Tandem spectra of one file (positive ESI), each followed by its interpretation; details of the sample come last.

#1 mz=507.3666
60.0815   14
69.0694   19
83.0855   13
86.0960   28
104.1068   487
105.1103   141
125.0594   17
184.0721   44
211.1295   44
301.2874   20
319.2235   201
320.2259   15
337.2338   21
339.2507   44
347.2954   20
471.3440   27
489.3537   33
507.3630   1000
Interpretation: Likely formula C28H52O6 ([M+Na]+, ion C28H52NaO6+). It comes off at 40.2 min.

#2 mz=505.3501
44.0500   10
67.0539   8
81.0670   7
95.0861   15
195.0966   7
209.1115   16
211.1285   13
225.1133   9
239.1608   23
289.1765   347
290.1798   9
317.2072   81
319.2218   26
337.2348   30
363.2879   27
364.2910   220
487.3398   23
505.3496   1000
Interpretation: Best ion formula, uncertain: C28H50NaO6+. A better scan would help confirm this. It comes off at 39.4 min.

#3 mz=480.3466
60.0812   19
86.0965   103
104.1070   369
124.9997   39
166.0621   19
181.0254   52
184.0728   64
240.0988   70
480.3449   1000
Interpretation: Best ion formula, uncertain: C24H51NO6P+. A better scan would help confirm this. It comes off at 40.8 min.

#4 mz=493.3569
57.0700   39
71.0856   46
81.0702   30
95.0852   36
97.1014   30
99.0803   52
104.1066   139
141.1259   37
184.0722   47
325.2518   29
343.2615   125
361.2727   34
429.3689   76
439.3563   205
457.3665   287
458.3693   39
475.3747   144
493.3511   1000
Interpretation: Fragments with one fitting formula: 104.1066 C5H14NO+, 99.0803 C6H11O+, 95.0852 C7H11+, 71.0856 C5H11+, 57.0700 C4H9+. Often a marker: 104.1066 (choline); isomers are possible. It comes off at 41.8 min.

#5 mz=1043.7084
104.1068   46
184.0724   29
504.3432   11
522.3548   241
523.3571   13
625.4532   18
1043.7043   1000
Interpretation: Composition C52H105N2O14P2+; not identified further. It comes off at 40.3 min.

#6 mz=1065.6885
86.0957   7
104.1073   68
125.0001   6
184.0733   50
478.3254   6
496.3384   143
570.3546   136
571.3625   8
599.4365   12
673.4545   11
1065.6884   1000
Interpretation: Probably LPC 18:1, C26H52NO7P, as [2M+Na]+. This ion alone may not settle the call. It comes off at 39.8 min.

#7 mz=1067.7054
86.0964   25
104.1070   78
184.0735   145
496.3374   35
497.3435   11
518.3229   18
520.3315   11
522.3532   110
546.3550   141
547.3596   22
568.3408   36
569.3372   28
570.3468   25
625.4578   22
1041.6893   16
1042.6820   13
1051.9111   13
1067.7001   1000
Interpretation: Fragments with one fitting formula: 104.1070 C5H14NO+, 86.0964 C5H12N+. Often a marker: 104.1070 (choline); isomers are possible. It comes off at 40.0 min.

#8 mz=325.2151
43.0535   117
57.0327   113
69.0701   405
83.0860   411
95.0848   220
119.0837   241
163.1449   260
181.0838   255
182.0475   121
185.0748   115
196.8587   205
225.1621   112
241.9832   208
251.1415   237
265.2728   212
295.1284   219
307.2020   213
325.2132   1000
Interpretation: Fragments with one fitting formula: 95.0848 C7H11+, 83.0860 C6H11+, 69.0701 C5H9+, 57.0327 C3H5O+, 43.0535 C3H7+. It comes off at 39.5 min.

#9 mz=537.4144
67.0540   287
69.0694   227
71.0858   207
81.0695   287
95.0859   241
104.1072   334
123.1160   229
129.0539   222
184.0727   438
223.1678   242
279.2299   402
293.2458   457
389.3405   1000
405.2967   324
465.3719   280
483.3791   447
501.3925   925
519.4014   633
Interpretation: Mass differences fit H2O to 519.4014, 2 H2O to 501.3925. Fragments with one fitting formula: 123.1160 C9H15+, 104.1072 C5H14NO+, 95.0859 C7H11+, 81.0695 C6H9+, 67.0540 C5H7+. Often a marker: 104.1072 (choline); isomers are possible. It comes off at 41.7 min.

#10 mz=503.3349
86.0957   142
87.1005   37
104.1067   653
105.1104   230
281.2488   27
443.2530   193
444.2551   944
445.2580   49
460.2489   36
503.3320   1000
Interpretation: Fragments with one fitting formula: 104.1067 C5H14NO+, 86.0957 C5H12N+. Often a marker: 104.1067 (choline), 86.0957 (leucine or isoleucine immonium); isomers are possible. It comes off at 40.7 min.

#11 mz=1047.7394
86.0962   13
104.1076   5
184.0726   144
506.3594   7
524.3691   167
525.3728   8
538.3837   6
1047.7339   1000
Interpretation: Best ion formula, uncertain: C52H109N2O14P2+. It comes off at 41.5 min.

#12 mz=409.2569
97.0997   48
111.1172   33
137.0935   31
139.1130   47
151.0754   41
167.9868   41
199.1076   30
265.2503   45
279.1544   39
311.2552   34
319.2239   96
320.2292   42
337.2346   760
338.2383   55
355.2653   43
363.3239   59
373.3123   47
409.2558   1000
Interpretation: Best ion formula, uncertain: C23H37O6+. The call may need more than this one scan. It comes off at 39.5 min.

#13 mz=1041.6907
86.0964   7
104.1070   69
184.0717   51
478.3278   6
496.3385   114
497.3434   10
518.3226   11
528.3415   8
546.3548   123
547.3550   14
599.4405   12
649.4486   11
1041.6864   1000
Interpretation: Fragments with one fitting formula: 104.1070 C5H14NO+, 86.0964 C5H12N+. Often a marker: 104.1070 (choline); isomers are possible. It comes off at 40.0 min.

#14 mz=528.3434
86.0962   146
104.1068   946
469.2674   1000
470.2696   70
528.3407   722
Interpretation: Mass differences fit C3H9N to 469.2674. Probably LPC O-18:2, C26H52NO6P, as [M+Na]+. It comes off at 41.3 min.

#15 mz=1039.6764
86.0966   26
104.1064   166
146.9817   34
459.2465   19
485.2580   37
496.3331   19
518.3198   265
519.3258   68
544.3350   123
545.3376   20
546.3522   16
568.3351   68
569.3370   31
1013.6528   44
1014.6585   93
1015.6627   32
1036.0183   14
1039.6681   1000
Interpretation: Fragments with one fitting formula: 104.1064 C5H14NO+, 86.0966 C5H12N+. Often a marker: 104.1064 (choline); isomers are possible. It comes off at 39.9 min.

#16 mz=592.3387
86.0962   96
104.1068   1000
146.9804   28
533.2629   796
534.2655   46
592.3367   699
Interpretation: Mass differences fit C3H9N to 533.2629. A weak lead: LPC 22:5, C30H52NO7P, [M+Na]+. It comes off at 40.2 min.

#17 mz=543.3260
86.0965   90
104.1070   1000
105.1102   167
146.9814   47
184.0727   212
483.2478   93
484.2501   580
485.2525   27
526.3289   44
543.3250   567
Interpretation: Mass differences fit C3H9N to 484.2501. Fragments with one fitting formula: 104.1070 C5H14NO+, 86.0965 C5H12N+. Often a marker: 104.1070 (choline); isomers are possible. It comes off at 39.3 min.

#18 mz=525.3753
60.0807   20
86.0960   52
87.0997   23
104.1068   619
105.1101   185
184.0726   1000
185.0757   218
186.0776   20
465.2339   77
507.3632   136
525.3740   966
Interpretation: Mass differences fit H2O to 507.3632. Fragments with one fitting formula: 104.1068 C5H14NO+, 86.0960 C5H12N+. Often a marker: 104.1068 (choline); isomers are possible. It comes off at 41.8 min.

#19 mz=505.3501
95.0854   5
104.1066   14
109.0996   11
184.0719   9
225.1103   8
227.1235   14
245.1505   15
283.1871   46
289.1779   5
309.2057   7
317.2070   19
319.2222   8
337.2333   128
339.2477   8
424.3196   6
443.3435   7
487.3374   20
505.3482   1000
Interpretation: Mass differences fit H2O to 487.3374. Best ion formula, uncertain: C28H50NaO6+. It comes off at 40.1 min.

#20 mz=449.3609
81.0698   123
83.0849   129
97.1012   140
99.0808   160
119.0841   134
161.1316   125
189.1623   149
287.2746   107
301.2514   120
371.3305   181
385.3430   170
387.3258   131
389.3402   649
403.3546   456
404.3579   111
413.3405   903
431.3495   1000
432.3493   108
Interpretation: Mass differences fit H2O to 431.3495, CH2O2 to 403.3546, C2H4O2 to 389.3402, CH2O2 + H2O to 385.3430. Best ion formula, uncertain: C28H49O4+. It comes off at 40.6 min.

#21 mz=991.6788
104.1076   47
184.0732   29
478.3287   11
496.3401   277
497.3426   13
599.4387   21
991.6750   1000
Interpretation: Best ion formula, uncertain: C48H101N2O14P2+. Class: Glycerophospholipids. It comes off at 39.7 min.

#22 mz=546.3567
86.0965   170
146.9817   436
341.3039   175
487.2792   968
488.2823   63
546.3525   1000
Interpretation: Probably LPC 18:0, C26H54NO7P, as [M+Na]+. It comes off at 41.5 min.

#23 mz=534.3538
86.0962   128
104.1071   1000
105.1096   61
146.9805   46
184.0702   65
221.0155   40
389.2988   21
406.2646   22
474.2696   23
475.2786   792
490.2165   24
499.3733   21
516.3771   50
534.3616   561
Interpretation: Mass differences fit C3H9N to 475.2786. Fragments with one fitting formula: 104.1071 C5H14NO+, 86.0962 C5H12N+. Often a marker: 104.1071 (choline); isomers are possible. It comes off at 40.8 min.

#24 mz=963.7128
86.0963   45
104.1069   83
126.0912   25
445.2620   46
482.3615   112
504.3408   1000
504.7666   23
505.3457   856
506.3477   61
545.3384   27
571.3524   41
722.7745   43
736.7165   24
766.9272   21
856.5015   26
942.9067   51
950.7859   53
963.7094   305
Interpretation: A weak lead: LPC O-16:0, C24H52NO6P, [2M+H]+. This ion alone may not settle the call. It comes off at 41.1 min.

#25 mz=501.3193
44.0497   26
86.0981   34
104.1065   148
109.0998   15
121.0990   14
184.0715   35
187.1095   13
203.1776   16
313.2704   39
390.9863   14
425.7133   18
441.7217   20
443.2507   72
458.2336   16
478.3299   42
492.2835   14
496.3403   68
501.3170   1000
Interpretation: Fragments with one fitting formula: 104.1065 C5H14NO+, 44.0497 C2H6N+. Often a marker: 104.1065 (choline); isomers are possible. It comes off at 39.6 min.

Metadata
Species: Homo sapiens
Mass spectrometer: 6545 Q-TOF LC/MS
Data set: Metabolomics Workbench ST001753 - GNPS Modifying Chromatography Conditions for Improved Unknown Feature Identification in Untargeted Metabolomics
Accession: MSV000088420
